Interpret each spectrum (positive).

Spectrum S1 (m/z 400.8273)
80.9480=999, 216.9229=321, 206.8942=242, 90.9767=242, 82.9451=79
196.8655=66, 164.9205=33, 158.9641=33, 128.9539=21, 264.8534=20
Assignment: Likely inorganic or metal-containing ion. Confidence 0.80.

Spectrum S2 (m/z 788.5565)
729.4831=999 C41H71NaO7P+ loss of C3H9N, 146.9820=993 C2H5NaO4P+, 86.0965=956 C5H12N+, 184.0736=560, 605.4903=500
788.5565=333 C44H80NNaO7P+ precursor, 85.1013=290 C6H13+, 583.5081=101, 80.9479=89, 216.9227=49
91.0541=33, 90.9769=33, 95.0856=32, 93.0699=31, 185.0769=31
79.0543=30, 82.9450=29, 125.0000=28
Assignment: C44H80NNaO7P+; most likely C44H80NO7P as [M+Na]+. No structure assigned. Confidence 0.89.

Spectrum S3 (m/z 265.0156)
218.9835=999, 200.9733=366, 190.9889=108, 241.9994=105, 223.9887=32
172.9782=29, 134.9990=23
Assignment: Likely metal adduct ion. Confidence 0.66.

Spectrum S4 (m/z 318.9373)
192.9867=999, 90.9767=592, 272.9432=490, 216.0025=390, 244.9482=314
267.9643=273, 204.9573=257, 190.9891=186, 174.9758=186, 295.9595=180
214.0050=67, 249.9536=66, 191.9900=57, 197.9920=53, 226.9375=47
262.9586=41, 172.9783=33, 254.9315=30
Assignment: Likely inorganic or metal-containing ion. Confidence 0.80.

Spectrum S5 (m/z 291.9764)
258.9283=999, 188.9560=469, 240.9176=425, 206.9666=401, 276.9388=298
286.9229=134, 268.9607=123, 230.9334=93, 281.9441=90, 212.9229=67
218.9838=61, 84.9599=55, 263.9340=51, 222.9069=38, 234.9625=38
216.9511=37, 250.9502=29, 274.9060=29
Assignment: Likely inorganic or metal-containing ion. Confidence 0.80.

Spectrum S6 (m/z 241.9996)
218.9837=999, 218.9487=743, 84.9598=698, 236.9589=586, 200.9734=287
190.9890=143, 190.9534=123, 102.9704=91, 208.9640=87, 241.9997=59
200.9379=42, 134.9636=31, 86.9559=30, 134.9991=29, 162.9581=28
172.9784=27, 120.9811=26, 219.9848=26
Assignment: Likely inorganic or metal-containing ion. Confidence 0.80.

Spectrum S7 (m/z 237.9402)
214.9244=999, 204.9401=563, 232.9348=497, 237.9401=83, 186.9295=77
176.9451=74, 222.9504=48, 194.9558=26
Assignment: Likely inorganic or metal-containing ion. Confidence 0.80.

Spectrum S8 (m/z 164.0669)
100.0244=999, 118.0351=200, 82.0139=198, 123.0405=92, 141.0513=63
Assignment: Probably not a sample metabolite as such: magnesium adduct ion, MgC6H10N3O+. Confidence 0.56.

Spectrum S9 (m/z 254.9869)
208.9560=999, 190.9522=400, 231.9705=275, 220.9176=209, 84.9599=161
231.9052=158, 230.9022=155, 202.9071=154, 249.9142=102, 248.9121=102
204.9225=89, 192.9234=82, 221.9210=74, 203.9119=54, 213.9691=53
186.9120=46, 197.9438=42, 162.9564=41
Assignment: Likely inorganic or metal-containing ion. Confidence 0.80.

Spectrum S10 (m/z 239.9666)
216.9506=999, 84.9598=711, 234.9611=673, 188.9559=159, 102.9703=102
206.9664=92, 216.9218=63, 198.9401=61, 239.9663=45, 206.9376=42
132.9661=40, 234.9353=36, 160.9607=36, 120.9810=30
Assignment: Likely inorganic or metal-containing ion. Confidence 0.80.

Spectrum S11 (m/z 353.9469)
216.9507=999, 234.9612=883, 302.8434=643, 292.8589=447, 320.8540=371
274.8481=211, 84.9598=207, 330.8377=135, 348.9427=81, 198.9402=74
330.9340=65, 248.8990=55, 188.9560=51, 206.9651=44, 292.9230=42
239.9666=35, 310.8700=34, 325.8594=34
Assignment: Likely inorganic or metal-containing ion. Confidence 0.65.

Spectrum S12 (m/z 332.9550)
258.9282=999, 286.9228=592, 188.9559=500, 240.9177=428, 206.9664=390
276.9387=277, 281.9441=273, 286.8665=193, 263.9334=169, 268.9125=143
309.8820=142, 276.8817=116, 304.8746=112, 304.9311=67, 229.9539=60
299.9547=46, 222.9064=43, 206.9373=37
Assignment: Likely inorganic or metal-containing ion. Confidence 0.80.

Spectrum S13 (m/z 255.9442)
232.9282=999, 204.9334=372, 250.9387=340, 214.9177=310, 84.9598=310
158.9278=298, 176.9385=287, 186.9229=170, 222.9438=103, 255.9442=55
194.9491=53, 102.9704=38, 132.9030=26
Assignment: Likely inorganic or metal-containing ion. Confidence 0.80.

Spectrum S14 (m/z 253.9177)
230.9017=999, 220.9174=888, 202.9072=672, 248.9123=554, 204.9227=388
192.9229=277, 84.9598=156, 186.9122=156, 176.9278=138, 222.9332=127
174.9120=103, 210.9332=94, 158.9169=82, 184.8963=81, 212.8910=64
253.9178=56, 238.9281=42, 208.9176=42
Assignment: Likely inorganic or metal-containing ion. Confidence 0.80.

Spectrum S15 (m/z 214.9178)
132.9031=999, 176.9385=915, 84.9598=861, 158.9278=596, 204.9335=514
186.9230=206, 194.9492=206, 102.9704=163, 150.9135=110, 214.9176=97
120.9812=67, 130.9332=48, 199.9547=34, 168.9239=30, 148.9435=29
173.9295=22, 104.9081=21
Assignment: Likely inorganic or metal-containing ion. Confidence 0.80.

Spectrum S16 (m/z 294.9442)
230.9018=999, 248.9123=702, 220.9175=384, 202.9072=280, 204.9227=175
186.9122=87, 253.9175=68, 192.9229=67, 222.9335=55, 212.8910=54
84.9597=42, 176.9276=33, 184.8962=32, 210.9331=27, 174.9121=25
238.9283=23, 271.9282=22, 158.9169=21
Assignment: Likely inorganic or metal-containing ion. Confidence 0.80.

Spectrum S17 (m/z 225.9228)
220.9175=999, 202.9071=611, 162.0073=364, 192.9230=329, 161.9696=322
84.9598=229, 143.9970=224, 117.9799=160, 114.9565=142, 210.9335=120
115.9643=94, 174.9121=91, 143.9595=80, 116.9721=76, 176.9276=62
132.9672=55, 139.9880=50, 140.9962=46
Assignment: Likely inorganic or metal-containing ion. Confidence 0.80.

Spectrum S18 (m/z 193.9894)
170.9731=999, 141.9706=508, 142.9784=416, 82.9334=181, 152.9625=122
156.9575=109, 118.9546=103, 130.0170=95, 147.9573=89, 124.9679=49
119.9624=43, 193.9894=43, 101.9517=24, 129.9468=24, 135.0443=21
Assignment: Likely inorganic or metal-containing ion. Confidence 0.80.

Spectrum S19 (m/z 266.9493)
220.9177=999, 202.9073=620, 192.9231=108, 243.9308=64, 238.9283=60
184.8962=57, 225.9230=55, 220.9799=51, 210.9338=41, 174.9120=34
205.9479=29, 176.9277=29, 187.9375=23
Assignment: Likely inorganic or metal-containing ion. Confidence 0.80.

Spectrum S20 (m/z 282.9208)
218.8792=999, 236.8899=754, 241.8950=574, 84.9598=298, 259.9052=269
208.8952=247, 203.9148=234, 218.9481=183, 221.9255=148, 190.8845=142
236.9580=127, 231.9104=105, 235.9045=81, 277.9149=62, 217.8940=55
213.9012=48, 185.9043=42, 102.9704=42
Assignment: Likely inorganic or metal-containing ion. Confidence 0.80.

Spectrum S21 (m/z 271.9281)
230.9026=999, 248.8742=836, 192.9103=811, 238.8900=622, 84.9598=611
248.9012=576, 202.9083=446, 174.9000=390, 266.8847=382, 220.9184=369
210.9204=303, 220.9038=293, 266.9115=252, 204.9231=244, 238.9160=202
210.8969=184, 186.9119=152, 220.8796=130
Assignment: Likely inorganic or metal-containing ion. Confidence 0.80.

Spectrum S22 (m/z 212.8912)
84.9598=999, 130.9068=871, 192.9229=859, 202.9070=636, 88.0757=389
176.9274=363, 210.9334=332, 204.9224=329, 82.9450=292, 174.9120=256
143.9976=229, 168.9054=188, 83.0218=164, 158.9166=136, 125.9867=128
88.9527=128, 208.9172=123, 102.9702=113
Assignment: Likely inorganic or metal-containing ion. Confidence 0.80.

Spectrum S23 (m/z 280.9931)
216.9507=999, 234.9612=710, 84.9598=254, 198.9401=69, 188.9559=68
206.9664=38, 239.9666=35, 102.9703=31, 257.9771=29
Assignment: Likely inorganic or metal-containing ion. Confidence 0.80.

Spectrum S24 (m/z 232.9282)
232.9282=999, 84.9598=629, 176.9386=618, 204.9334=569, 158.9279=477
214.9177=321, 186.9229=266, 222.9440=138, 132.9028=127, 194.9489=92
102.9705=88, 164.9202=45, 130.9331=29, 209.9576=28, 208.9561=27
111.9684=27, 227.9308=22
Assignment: Likely inorganic or metal-containing ion. Confidence 0.80.

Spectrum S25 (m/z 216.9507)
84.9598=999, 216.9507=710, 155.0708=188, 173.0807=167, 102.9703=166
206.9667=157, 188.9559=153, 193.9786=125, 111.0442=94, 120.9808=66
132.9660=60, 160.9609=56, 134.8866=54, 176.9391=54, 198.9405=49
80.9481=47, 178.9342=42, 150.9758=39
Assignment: Likely inorganic or metal-containing ion. Confidence 0.80.

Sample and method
Acquired on: Q Exactive
Preparation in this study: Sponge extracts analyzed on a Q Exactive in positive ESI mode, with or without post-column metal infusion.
Sample metadata: material: sponge extract; method: positive mode, V/Ca/Mg infusion
Title: 06102022 QE pos-mode
Repository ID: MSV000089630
